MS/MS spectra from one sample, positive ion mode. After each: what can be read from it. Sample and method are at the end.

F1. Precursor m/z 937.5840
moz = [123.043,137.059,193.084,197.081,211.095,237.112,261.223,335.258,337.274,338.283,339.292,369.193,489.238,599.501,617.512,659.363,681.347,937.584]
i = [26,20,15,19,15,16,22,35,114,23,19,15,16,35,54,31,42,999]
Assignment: Best ion formula, uncertain: C51H86O13P+. (p = 0.56). Retention time: 608 s.
Peaks:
m/z 237.112 C13H17O4+
m/z 261.223 C18H29O+
m/z 335.258 C21H35O3+
m/z 337.274 C21H37O3+
m/z 339.292 C21H39O3+
m/z 659.363 C33H56O11P+
m/z 681.347 C35H54O11P+
m/z 937.584 precursor

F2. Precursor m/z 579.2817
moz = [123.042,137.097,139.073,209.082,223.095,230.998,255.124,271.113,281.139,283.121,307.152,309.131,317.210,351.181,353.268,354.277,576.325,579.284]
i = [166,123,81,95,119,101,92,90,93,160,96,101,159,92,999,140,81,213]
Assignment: Tentatively the lipid SQMG 16:0 (C25H48O11S, [M+Na]+). Another ion of the same compound would help confirm this. (p = 0.60). Retention time: 418 s.
Peaks:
m/z 137.097 C9H13O+
m/z 139.073 C6H12NaO2+
m/z 223.095 C10H16NaO4+
m/z 353.268 C19H38NaO4+
m/z 579.284 precursor

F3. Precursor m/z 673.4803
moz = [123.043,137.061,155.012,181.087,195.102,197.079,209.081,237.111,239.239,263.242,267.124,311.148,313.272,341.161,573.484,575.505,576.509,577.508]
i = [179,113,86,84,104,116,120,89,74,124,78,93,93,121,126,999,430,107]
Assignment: Likely the lipid PA 34:2 (C37H69O8P, [M+H]+). (p = 0.85). Retention time: 533 s.
Peaks:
m/z 137.061 C8H9O2+
m/z 155.012 C3H8O5P+
m/z 181.087 C10H13O3+
m/z 195.102 C11H15O3+
m/z 239.239 C16H31O+
m/z 263.242 C18H31O+
m/z 267.124 C14H19O5+
m/z 575.505 C37H67O4+ (loss of H3PO4)

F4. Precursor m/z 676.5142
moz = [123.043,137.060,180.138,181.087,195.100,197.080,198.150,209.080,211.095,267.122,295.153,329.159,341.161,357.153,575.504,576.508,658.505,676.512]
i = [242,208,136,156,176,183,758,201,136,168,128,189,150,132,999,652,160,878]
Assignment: Mass differences fit H2O to 658.505. No confident formula. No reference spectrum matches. Retention time: 623 s.

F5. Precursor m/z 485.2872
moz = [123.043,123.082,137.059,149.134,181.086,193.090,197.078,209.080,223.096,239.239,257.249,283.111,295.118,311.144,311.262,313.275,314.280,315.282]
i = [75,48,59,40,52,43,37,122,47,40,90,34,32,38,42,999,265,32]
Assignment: Tentatively the lipid LPG 16:0 (C22H45O9P, [M+H]+). (p = 0.69). Retention time: 422 s.
Peaks:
m/z 123.082 C8H11O+
m/z 193.090 C11H13O3+
m/z 257.249 C16H33O2+
m/z 311.262 C19H35O3+
m/z 313.275 C19H37O3+

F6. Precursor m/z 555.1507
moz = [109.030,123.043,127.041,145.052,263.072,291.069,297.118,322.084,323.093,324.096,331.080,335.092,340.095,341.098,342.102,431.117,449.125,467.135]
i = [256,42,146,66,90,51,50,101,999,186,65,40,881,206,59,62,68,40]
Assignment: Candidate ion formulas, none certain: C26H28NaO12+ (100% of fragment height). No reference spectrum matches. Retention time: 276 s.

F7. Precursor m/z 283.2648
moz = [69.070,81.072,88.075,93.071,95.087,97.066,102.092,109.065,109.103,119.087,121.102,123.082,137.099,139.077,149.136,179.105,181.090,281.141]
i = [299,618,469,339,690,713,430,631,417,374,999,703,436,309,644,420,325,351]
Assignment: Best ion formula, uncertain: C18H35O2+. (p = 0.82). Retention time: 538 s.
Peaks:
m/z 69.070 C5H9+
m/z 81.072 C6H9+
m/z 93.071 C7H9+
m/z 95.087 C7H11+
m/z 97.066 C6H9O+
m/z 109.065 C7H9O+
m/z 109.103 C8H13+
m/z 119.087 C9H11+
m/z 121.102 C9H13+
m/z 123.082 C8H11O+
m/z 137.099 C9H13O+
m/z 149.136 C11H17+

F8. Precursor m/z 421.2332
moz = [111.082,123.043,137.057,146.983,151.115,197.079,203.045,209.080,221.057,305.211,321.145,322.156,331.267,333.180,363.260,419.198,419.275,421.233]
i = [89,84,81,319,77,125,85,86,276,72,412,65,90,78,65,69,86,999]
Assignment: Tentatively Tri(butoxyethyl)phosphate, CCCCOCCOP(=O)(OCCOCCCC)OCCOCCCC (C18H39O7P, [M+Na]+). (p = 0.56). Retention time: 434 s.
Structure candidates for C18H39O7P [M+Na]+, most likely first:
Tri(butoxyethyl)phosphate, CCCCOCCOP(=O)(OCCOCCCC)OCCOCCCC (0.60)
not listed (0.40)
Peaks:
m/z 111.082 C7H11O+
m/z 146.983 C2H5NaO4P+
m/z 151.115 C10H15O+
m/z 203.045 C6H13NaO4P+
m/z 321.145 C12H27NaO6P+
m/z 333.180 C14H31NaO5P+ (loss of C4H8O2)
m/z 421.233 precursor

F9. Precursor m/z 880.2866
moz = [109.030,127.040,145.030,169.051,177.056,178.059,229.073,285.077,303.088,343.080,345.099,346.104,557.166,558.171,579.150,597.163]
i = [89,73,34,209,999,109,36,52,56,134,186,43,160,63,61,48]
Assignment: Tentatively COc1cc(C=CC(=O)OCC2OC(COC(C)=O)(OC3OC(COC(C)=O)C(O)C(OC(C)=O)C3OC(C)=O)C(OC(=O)C=Cc3ccc(O)c(OC)c3)C2O)ccc1O or a related isomer (C40H46O21, [M+NH4]+). Class: Carboxylic acids and derivatives. (p = 0.53). Retention time: 332 s.
Structure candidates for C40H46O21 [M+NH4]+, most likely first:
COc1cc(C=CC(=O)OCC2OC(COC(C)=O)(OC3OC(COC(C)=O)C(OC(C)=O)C(O)C3OC(C)=O)C(OC(=O)C=Cc3ccc(O)c(OC)c3)C2O)ccc1O (0.30)
COc1cc(C=CC(=O)OCC2OC(COC(C)=O)(OC3OC(COC(C)=O)C(O)C(OC(C)=O)C3OC(C)=O)C(OC(=O)C=Cc3ccc(O)c(OC)c3)C2O)ccc1O (0.19)
COc1cc(C=CC(=O)OCC2OC(COC(C)=O)(OC3OC(COC(C)=O)C(OC(C)=O)C(OC(C)=O)C3O)C(OC(=O)C=Cc3ccc(O)c(OC)c3)C2O)ccc1O (0.09)
not listed (0.42)
Peaks:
m/z 109.030 C6H5O2+
m/z 127.040 C6H7O3+
m/z 169.051 C8H9O4+
m/z 177.056 C10H9O3+
m/z 285.077 C16H13O5+
m/z 303.088 C16H15O6+

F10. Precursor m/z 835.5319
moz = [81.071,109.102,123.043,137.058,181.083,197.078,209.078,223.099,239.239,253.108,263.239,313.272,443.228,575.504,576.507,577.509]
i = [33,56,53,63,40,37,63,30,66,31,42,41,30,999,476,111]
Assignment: Tentatively the lipid PI 34:2 (C43H79O13P, [M+H]+). (p = 0.59). Retention time: 539 s.
Peaks:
m/z 109.102 C8H13+
m/z 239.239 C16H31O+
m/z 263.239 C18H31O+

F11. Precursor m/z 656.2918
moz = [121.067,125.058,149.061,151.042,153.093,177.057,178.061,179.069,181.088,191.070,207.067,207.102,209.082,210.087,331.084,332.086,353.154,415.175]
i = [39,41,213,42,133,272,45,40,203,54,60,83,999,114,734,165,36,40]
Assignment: Best ion formula, uncertain: C31H46NO14+. This scan alone may not settle the call. (p = 0.79). Retention time: 239 s.
Peaks:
m/z 149.061 C9H9O2+
m/z 151.042 C8H7O3+
m/z 153.093 C9H13O2+
m/z 177.057 C10H9O3+
m/z 181.088 C10H13O3+
m/z 207.067 C11H11O4+
m/z 207.102 C12H15O3+
m/z 331.084 C17H15O7+

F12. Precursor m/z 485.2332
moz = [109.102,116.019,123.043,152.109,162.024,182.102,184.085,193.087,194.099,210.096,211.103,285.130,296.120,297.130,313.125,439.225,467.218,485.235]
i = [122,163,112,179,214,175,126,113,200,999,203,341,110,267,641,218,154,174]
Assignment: Candidate ion formulas, none certain: C23H37N2O7S+ (96% of fragment height). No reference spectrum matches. Retention time: 330 s.

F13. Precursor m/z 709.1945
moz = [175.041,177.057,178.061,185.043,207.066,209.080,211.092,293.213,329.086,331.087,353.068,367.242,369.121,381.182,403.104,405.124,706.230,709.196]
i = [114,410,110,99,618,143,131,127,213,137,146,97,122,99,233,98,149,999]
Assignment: Ion C30H38NaO18+, likely [M+Na]+ of C30H38O18; structure open. Class: Carboxylic acids and derivatives. This scan alone may not settle the call. (p = 0.89). Retention time: 276 s.
Peaks:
m/z 177.057 C10H9O3+
m/z 709.196 precursor

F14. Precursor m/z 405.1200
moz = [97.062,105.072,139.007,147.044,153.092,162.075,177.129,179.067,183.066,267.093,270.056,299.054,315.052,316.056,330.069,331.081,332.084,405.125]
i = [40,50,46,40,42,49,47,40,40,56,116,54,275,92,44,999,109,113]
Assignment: Ion C20H21O9+, likely [M+H]+ of C20H20O9; structure open. Class: Flavonoids. (p = 0.88). Retention time: 286 s.
Peaks:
m/z 105.072 C8H9+
m/z 153.092 C9H13O2+
m/z 177.129 C12H17O+
m/z 315.052 C16H11O7+ (loss of C4H10O2)
m/z 331.081 C17H15O7+ (loss of C3H6O2)
m/z 405.125 precursor

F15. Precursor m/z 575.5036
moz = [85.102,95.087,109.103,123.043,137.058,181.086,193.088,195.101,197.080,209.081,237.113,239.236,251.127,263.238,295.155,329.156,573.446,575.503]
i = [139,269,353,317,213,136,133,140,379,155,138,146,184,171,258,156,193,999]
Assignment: By mass alone: 95.087 C7H11+, 85.102 C6H13+. No confident formula. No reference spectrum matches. Retention time: 554 s.

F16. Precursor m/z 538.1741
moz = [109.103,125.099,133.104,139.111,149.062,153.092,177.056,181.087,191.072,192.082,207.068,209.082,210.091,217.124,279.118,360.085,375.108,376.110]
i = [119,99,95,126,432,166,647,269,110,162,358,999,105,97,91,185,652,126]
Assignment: By mass alone: 109.103 C8H13+. Candidate ion formulas, none certain: C28H28NO10+ (93% of fragment height). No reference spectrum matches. Retention time: 235 s.

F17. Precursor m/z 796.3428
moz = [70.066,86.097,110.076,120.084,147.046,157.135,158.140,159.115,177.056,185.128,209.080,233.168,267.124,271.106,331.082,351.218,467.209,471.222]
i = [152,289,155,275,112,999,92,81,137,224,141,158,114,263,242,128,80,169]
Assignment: By mass alone: 86.097 C5H12N+, 70.066 C4H8N+. Possible markers: 86.097 (leucine or isoleucine immonium), 70.066 (proline immonium). No confident formula. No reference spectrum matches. Retention time: 300 s.

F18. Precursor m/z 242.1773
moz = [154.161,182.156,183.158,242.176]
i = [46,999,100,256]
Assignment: Ion C13H24NO3+, likely [M+H]+ of C13H23NO3; structure open. (p = 0.74). Retention time: 251 s.
Peaks:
m/z 154.161 C10H20N+ (loss of C3H4O3)
m/z 182.156 C11H20NO+ (loss of C2H4O2)
m/z 242.176 precursor

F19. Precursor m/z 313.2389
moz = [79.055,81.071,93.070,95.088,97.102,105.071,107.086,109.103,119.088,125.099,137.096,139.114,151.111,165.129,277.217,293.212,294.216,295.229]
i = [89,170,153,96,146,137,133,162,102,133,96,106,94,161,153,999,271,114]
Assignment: Ion C18H33O4+, likely [M+H]+ of C18H32O4; structure open. (p = 0.85). Retention time: 402 s.
Peaks:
m/z 79.055 C6H7+
m/z 81.071 C6H9+
m/z 93.070 C7H9+
m/z 95.088 C7H11+
m/z 97.102 C7H13+
m/z 105.071 C8H9+
m/z 107.086 C8H11+
m/z 109.103 C8H13+
m/z 119.088 C9H11+
m/z 139.114 C9H15O+
m/z 151.111 C10H15O+
m/z 165.129 C11H17O+
m/z 277.217 C18H29O2+ (loss of 2 H2O)
m/z 295.229 C18H31O3+ (loss of H2O)

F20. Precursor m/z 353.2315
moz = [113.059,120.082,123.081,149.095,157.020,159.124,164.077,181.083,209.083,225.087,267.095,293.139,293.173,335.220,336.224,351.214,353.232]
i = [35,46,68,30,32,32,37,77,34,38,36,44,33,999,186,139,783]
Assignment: Mass differences fit H2O to 335.220. Candidate ion formulas, none certain: C15H33N2O7+ (61% of fragment height). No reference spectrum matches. Retention time: 348 s.

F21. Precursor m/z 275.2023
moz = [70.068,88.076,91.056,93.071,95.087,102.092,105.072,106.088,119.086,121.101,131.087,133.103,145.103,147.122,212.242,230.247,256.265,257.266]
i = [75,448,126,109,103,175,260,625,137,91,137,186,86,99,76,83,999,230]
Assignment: Best ion formula, uncertain: C18H27O2+. This scan alone may not settle the call. Retention time: 347 s.

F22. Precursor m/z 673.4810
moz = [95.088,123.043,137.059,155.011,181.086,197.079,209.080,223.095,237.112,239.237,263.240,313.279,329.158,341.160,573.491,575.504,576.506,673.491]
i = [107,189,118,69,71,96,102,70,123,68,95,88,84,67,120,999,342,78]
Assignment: Ion C37H70O8P+, likely [M+H]+ of C37H69O8P; structure open. Class: Glycerophospholipids. (p = 0.93). Retention time: 601 s.
Peaks:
m/z 95.088 C7H11+
m/z 155.011 C3H8O5P+
m/z 181.086 C10H13O3+
m/z 239.237 C16H31O+
m/z 263.240 C18H31O+
m/z 313.279 C19H37O3+
m/z 573.491 C37H65O4+ (loss of H5O4P)
m/z 575.504 C37H67O4+ (loss of H3PO4)
m/z 673.491 precursor

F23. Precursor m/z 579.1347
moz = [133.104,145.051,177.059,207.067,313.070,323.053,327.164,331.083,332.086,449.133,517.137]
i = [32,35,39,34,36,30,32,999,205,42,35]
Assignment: Candidate ion formulas, none certain: C24H28NaO15+ (96% of fragment height). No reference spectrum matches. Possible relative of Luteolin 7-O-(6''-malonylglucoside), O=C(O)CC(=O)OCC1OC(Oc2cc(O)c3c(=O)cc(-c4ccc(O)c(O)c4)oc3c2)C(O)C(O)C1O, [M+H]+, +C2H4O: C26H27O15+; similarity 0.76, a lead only. Retention time: 267 s.

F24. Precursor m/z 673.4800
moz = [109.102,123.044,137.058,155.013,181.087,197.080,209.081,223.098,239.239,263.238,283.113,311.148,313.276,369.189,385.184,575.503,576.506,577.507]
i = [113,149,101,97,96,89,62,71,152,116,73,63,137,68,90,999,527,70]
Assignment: Likely the lipid PA 34:2 (C37H69O8P, [M+H]+). (p = 0.86). Retention time: 567 s.
Peaks:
m/z 109.102 C8H13+
m/z 181.087 C10H13O3+
m/z 223.098 C12H15O4+
m/z 239.239 C16H31O+
m/z 263.238 C18H31O+
m/z 313.276 C19H37O3+
m/z 575.503 C37H67O4+ (loss of H3PO4)

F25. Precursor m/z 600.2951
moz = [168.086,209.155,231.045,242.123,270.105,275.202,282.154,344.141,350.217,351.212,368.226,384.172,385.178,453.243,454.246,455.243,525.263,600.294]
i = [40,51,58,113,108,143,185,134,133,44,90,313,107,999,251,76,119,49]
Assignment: Mass differences fit C2H5NO2 to 525.263. Candidate ion formulas, none certain: C29H47NO10P+ (97% of fragment height). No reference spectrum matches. Retention time: 317 s.

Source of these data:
Sample origin: Zea mays
Instrument: maXis
Preparation in this study: Foodomics extraction protocol for silage samples; LC-MS on a maXis QTOF instrument.
Study design: Corn silage samples were collected before and after ensiling (fermentation) for a foodomics metabolomics profile. The design supports comparing pre-fermentation and post-fermentation silage.
Material: corn silage
Treatment: before ensiling
Project: Corn silage samples 2017-2018
